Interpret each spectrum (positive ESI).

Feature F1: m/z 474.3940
55.9521(0.14)
103.0559(0.16)
113.0585(0.10) [C6H9O2+]
120.0818(1.00) [C8H10N+]
121.0858(0.34)
131.0591(0.12)
134.9632(0.11)
166.0858(0.41) [C9H12NO2+]
167.0886(0.29)
208.1360(0.11)
210.0605(0.10)
210.1378(0.14)
252.1508(0.10)
253.0389(0.10)
288.1961(0.10) [C18H26NO2+]
342.7726(0.10)
472.3315(0.23)
474.3907(0.10) [precursor]
-> Ion C30H52NO3+, likely [M+H]+ of C30H51NO3; structure open. Likely class: Carboxylic acids and derivatives. Estimated probability 0.83. Eluted at 10.4 min.
Possible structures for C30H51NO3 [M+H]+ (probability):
Phe-C21:0, CCCCCCCCCCCCCCCCCCCCC(=O)NC(Cc1ccccc1)C(=O)O (in silico): 8%
propan-2-yl (2S)-2-(octadecanoylamino)-3-phenylpropanoate, CCCCCCCCCCCCCCCCCC(=O)NC(Cc1ccccc1)C(=O)OC(C)C: 4%
other: 88%

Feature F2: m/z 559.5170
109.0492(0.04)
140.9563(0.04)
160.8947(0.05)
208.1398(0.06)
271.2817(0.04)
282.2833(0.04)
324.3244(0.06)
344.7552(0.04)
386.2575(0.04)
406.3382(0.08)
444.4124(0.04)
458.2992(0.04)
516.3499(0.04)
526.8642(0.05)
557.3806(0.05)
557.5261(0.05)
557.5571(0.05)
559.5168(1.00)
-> Best ion formula, uncertain: C34H68N2NaO2+. Another ion of the same compound would help confirm this. Eluted at 10.5 min.

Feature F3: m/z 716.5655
83.0922(0.11)
87.0456(0.17)
211.2081(0.13)
252.2675(0.22) [C17H34N+]
264.2683(1.00) [C18H34N+]
265.2730(0.38)
282.2774(0.15) [C18H36NO+]
505.1996(0.10)
506.4884(0.15)
507.4891(0.12) [C37H63+]
518.4900(0.43) [C34H64NO2+]
520.5051(0.17) [C34H66NO2+]
536.5033(0.17) [C34H66NO3+]
537.5056(0.13) [C38H65O+]
550.5032(0.11)
575.5008(0.21) [C37H67O4+]
576.5079(0.19)
577.5197(0.14) [C37H69O4+]
-> Ion C40H78NO9+, likely [M+H]+ of C40H77NO9; structure open. Likely class: Sphingolipids. Estimated probability 0.99. Eluted at 10.6 min.

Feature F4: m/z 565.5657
252.2800(0.06)
281.2966(0.17) [C18H37N2+]
282.2792(0.64) [C18H36NO+]
283.2771(0.22)
286.1740(0.09)
299.3021(0.10)
300.3065(0.16)
309.3251(0.25) [C20H41N2+]
310.2608(0.07)
310.3116(1.00) [C20H40NO+]
311.3142(0.15)
312.3181(0.06)
327.3332(0.21)
330.8344(0.07)
515.9748(0.07)
562.8658(0.07)
563.5273(0.08)
565.5667(0.11) [precursor]
-> [M+H]+ of C36H72N2O2; a weak lead is N-[2-(hexadecanoylamino)ethyl]octadecanamide, CCCCCCCCCCCCCCCCCC(=O)NCCNC(=O)CCCCCCCCCCCCCCC or something close to it. This scan alone may not settle the call. Estimated probability 0.69. Eluted at 10.8 min.
Possible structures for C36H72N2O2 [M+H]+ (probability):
N-[2-(hexadecanoylamino)ethyl]octadecanamide, CCCCCCCCCCCCCCCCCC(=O)NCCNC(=O)CCCCCCCCCCCCCCC: 69%
other: 31%

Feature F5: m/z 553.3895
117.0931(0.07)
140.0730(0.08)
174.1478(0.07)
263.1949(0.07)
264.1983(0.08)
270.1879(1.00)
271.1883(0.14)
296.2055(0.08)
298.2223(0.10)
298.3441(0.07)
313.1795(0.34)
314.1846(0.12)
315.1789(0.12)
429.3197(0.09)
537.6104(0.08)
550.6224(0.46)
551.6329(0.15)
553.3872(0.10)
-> Best ion formula, uncertain: C30H58NaO5S+. This scan alone may not settle the call. Some main peaks are unassigned, so the spectrum may be mixed. Eluted at 10.8 min.

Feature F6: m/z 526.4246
90.9813(0.09)
125.1293(0.07)
147.0101(0.08)
160.0691(0.08)
172.0764(0.07) [C11H10NO+]
190.9014(0.07)
237.1113(0.07)
270.1854(1.00) [C18H24NO+]
270.2325(0.08)
271.1934(0.26)
272.1901(0.08)
305.1708(0.08)
382.9916(0.08)
393.2084(0.08)
457.3377(0.07)
522.6217(0.07)
523.6023(0.15)
524.1953(0.08)
-> Best ion formula, uncertain: C34H56NO3+. Estimated probability 0.55. Eluted at 10.9 min.

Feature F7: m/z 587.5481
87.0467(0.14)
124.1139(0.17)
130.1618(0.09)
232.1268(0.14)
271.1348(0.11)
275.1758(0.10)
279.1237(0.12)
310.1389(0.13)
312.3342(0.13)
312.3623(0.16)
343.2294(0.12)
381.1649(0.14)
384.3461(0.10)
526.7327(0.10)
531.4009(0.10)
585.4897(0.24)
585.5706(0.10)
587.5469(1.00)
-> Best ion formula, uncertain: C36H72N2NaO2+. Another ion of the same compound would help confirm this. Eluted at 10.9 min.

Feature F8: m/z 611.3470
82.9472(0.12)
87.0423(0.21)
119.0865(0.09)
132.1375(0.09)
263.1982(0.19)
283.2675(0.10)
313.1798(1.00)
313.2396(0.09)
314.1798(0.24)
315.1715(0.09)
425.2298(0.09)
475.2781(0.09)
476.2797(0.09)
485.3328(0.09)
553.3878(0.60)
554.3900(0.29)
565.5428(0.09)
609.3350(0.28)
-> Low-mass fragments fit 132.1375 C7H18NO+, 119.0865 C9H11+. Eluted at 10.9 min.

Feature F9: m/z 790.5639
184.0729(0.19) [C5H15NO4P+]
258.1457(0.15) [C9H25NO5P+]
260.1642(1.00) [C16H22NO2+]
261.1664(0.25)
262.1738(0.05)
313.1795(0.05)
553.3873(0.04) [C28H58O8P+]
788.5386(0.05)
-> Best ion formula, uncertain: C42H81NO10P+. This scan alone may not settle the call. Estimated probability 0.79. Eluted at 10.9 min.

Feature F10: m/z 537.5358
82.9491(0.10)
136.8636(0.10)
138.1280(0.08) [C9H16N+]
183.0731(0.08)
191.1786(0.08) [C14H23+]
254.2766(0.09)
256.2737(0.08)
279.0938(0.08)
281.2955(0.17) [C18H37N2+]
281.3265(0.07)
282.2792(1.00) [C18H36NO+]
283.2820(0.25)
283.3406(0.09)
284.2870(0.10)
299.3084(0.37)
300.2995(0.08)
500.2706(0.08)
537.5312(0.10) [precursor]
-> Best ion formula, uncertain: C34H69N2O2+. Estimated probability 0.57. Eluted at 11.0 min.
Possible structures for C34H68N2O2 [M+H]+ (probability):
N-[2-(hexadecanoylamino)ethyl]hexadecanamide, CCCCCCCCCCCCCCCC(=O)NCCNC(=O)CCCCCCCCCCCCCCC: 26%
2-hexyl-N-[2-(2-hexyldecanoylamino)ethyl]decanamide, CCCCCCCCC(CCCCCC)C(=O)NCCNC(=O)C(CCCCCC)CCCCCCCC: 4%
other: 70%

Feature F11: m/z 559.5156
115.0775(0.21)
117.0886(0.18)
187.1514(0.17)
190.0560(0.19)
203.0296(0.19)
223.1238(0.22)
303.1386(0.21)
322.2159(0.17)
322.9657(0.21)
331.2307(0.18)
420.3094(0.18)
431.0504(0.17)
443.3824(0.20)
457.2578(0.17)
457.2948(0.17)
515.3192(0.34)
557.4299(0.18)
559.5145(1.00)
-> Best ion formula, uncertain: C34H68N2NaO2+. Another ion of the same compound would help confirm this. Eluted at 11.1 min.

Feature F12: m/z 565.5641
97.1007(0.13) [C7H13+]
252.2631(0.22)
264.2675(0.57) [C18H34N+]
265.2737(0.14)
281.1496(0.14)
282.2778(0.36) [C18H36NO+]
292.3141(0.15)
298.3160(0.14)
299.3025(0.15)
309.3287(0.16) [C20H41N2+]
309.9880(0.14)
310.3096(1.00) [C20H40NO+]
311.3137(0.16)
328.3571(0.13) [C21H46NO+]
400.9713(0.17)
518.5114(0.13)
562.3268(0.13)
565.5577(0.18)
-> [M+H]+ of C36H72N2O2; a weak lead is N-[2-(hexadecanoylamino)ethyl]octadecanamide, CCCCCCCCCCCCCCCCCC(=O)NCCNC(=O)CCCCCCCCCCCCCCC or something close to it. This scan alone may not settle the call. Estimated probability 0.60. Eluted at 11.3 min.
Possible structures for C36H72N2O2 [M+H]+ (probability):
N-[2-(hexadecanoylamino)ethyl]octadecanamide, CCCCCCCCCCCCCCCCCC(=O)NCCNC(=O)CCCCCCCCCCCCCCC: 60%
other: 40%

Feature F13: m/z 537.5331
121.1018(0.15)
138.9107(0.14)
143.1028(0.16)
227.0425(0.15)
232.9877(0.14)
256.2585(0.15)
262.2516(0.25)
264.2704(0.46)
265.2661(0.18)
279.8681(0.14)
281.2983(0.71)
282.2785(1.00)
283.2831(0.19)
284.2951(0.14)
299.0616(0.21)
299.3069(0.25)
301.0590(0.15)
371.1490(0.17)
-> Best ion formula, uncertain: C34H69N2O2+. This scan alone may not settle the call. Some main peaks are unassigned, so the spectrum may be mixed. Eluted at 11.4 min.

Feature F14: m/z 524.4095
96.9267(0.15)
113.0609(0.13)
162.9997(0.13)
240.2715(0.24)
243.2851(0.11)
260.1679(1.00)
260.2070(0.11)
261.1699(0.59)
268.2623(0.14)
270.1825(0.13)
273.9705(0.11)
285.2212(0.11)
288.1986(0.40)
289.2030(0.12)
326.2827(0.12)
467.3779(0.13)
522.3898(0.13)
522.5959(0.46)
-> Best ion formula, uncertain: C34H54NO3+. This scan alone may not settle the call. Some main peaks are unassigned, so the spectrum may be mixed. Eluted at 11.5 min.

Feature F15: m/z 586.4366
82.9453(0.06)
109.1050(0.06)
286.1784(0.07) [C18H24NO2+]
324.2007(0.07)
342.2210(0.07) [C25H28N+]
362.1896(0.11)
418.2516(0.62) [C26H32N3O2+]
419.2584(0.18)
420.2602(0.10)
474.3121(1.00) [C30H40N3O2+]
475.3144(0.27)
476.3238(0.15) [C30H42N3O2+]
530.3732(0.57) [C34H48N3O2+]
531.3776(0.13)
532.3833(0.16)
567.6573(0.07)
584.6094(0.07)
586.4348(0.14) [precursor]
-> Best ion formula, uncertain: C38H56N3O2+. Estimated probability 0.54. Eluted at 11.7 min.

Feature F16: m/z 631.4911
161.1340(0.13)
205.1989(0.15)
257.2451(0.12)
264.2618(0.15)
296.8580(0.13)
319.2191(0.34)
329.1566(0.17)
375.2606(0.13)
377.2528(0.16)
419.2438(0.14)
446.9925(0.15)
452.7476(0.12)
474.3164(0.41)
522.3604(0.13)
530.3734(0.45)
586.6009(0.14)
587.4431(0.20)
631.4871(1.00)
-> Best ion formula, uncertain: C37H68NaO6+. This scan alone may not settle the call. Some main peaks are unassigned, so the spectrum may be mixed. Eluted at 11.7 min.

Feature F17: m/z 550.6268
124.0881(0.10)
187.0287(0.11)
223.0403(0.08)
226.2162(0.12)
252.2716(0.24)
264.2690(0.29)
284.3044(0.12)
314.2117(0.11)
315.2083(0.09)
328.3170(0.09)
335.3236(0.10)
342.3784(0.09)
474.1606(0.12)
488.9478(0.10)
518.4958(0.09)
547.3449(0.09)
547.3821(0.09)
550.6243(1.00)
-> Best ion formula, uncertain: C38H80N+. Eluted at 11.8 min.

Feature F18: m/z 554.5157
86.0646(0.07)
107.0881(0.11)
113.0904(0.08)
117.0541(0.08) [C5H9O3+]
150.1377(0.09)
163.1745(0.09)
241.9098(0.07)
252.2699(0.16) [C17H34N+]
253.2696(0.24)
264.2689(1.00) [C18H34N+]
265.2715(0.14)
282.2806(0.16) [C18H36NO+]
283.2845(0.16)
288.1926(0.08)
304.1812(0.09)
429.2856(0.08)
551.6266(0.12)
552.6314(0.10)
-> Probably Cer 34:1;O3, C34H67NO4, as [M+H]+. Estimated probability 0.74. Eluted at 11.8 min.

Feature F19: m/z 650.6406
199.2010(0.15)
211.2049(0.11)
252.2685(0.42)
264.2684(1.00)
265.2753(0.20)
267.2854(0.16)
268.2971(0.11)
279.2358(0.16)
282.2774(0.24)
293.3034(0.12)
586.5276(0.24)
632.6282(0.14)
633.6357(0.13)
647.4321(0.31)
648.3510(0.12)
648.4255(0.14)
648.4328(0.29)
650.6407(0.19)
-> A weak lead: Cer 42:1;O2, C42H83NO3, [M+H]+. Eluted at 12.6 min.

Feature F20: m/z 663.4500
117.0946(0.19)
145.0826(0.19)
200.1163(0.19)
302.3004(0.20)
439.2017(0.34) [C26H32O4P+]
495.2622(1.00) [C30H40O4P+]
497.2691(0.23)
506.3333(0.20)
537.3925(0.26)
538.3771(0.29)
538.4215(0.20)
551.3264(0.89) [C34H48O4P+]
552.3409(0.22)
553.3439(0.31) [C34H50O4P+]
607.3909(0.27) [C38H56O4P+]
631.3959(0.20)
660.6580(0.31)
661.5275(0.22)
-> Ion C42H64O4P+, likely [M+H]+ of C42H63O4P; structure open. This scan alone may not settle the call. Estimated probability 0.72. Eluted at 12.7 min.
Possible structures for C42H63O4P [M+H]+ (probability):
Tris(2,4-di-tert-butylphenyl)phosphate, CC(C)(C)c1ccc(OP(=O)(Oc2ccc(C(C)(C)C)cc2C(C)(C)C)Oc2ccc(C(C)(C)C)cc2C(C)(C)C)c(C(C)(C)C)c1: 35%
tris(2,6-ditert-butylphenyl) phosphate, CC(C)(C)c1cccc(C(C)(C)C)c1OP(=O)(Oc1c(C(C)(C)C)cccc1C(C)(C)C)Oc1c(C(C)(C)C)cccc1C(C)(C)C: 6%
tris(2,5-ditert-butylphenyl) phosphate, CC(C)(C)c1ccc(C(C)(C)C)c(OP(=O)(Oc2cc(C(C)(C)C)ccc2C(C)(C)C)Oc2cc(C(C)(C)C)ccc2C(C)(C)C)c1: 3%
other: 56%

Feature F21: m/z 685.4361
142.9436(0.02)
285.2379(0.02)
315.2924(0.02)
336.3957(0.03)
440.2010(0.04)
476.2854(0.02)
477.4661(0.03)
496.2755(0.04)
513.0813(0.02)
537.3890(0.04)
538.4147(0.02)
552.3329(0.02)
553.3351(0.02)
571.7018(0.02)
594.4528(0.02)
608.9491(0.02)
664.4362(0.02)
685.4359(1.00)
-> The ion is C42H63NaO4P+. Another ion of the same compound would help confirm this. Eluted at 12.8 min.

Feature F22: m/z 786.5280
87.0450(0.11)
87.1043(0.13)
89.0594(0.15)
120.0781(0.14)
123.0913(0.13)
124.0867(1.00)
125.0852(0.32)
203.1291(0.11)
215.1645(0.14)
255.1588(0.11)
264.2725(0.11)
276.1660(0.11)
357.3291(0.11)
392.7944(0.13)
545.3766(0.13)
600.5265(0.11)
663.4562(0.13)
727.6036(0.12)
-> Low-mass fragments fit 89.0594 C4H9O2+, 87.0450 C4H7O2+. Eluted at 12.8 min.

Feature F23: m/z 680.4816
383.1439(0.05) [C22H24O4P+]
439.2036(0.15) [C26H32O4P+]
495.2685(0.54) [C30H40O4P+]
496.2753(0.15)
551.3289(1.00) [C34H48O4P+]
551.4187(0.04) [C33H60O4P+]
552.3332(0.24)
553.3379(0.10)
607.3940(0.65) [C38H56O4P+]
608.3937(0.43)
609.3970(0.08)
610.4129(0.05)
663.4546(0.27) [C42H64O4P+]
663.5318(0.08)
664.4645(0.17)
665.4713(0.05)
677.4085(0.12)
678.4174(0.07)
-> [M+NH4]+ of C42H63O4P, probably Tris(2,4-di-tert-butylphenyl)phosphate, CC(C)(C)c1ccc(OP(=O)(Oc2ccc(C(C)(C)C)cc2C(C)(C)C)Oc2ccc(C(C)(C)C)cc2C(C)(C)C)c(C(C)(C)C)c1. Likely class: Organic phosphoric acids and derivatives. Estimated probability 0.78. Eluted at 12.8 min.
Possible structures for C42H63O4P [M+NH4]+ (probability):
Tris(2,4-di-tert-butylphenyl)phosphate, CC(C)(C)c1ccc(OP(=O)(Oc2ccc(C(C)(C)C)cc2C(C)(C)C)Oc2ccc(C(C)(C)C)cc2C(C)(C)C)c(C(C)(C)C)c1: 78%
other: 22%

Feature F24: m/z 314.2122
73.9233(0.13)
93.0577(0.11)
115.9385(0.12)
128.0499(0.12) [C9H6N+]
146.0612(0.52) [C9H8NO+]
159.0644(0.13)
160.0587(0.11)
174.0557(0.60) [C10H8NO2+]
175.0643(1.00)
176.0714(0.18) [C10H10NO2+]
186.0558(0.46) [C11H8NO2+]
188.0723(0.49)
189.0766(0.18)
199.0652(0.15)
213.1163(0.11)
273.1349(0.11)
312.2145(0.13)
314.2134(0.86) [precursor]
-> Ion C20H28NO2+, likely [M+H]+ of C20H27NO2; structure open. Estimated probability 0.76. Eluted at 13.1 min.
Possible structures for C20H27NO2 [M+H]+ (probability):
1-hydroxy-2-[(Z)-undec-4-enyl]quinolin-4-one, CCCCCCC=CCCCc1cc(=O)c2ccccc2n1O: 15%
other: 85%

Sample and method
Study organism: Homo sapiens
MS platform: maXis
Preparation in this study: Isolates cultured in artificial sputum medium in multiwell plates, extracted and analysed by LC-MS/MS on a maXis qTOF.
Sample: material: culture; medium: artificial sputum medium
Project: CF Strains ASM Media
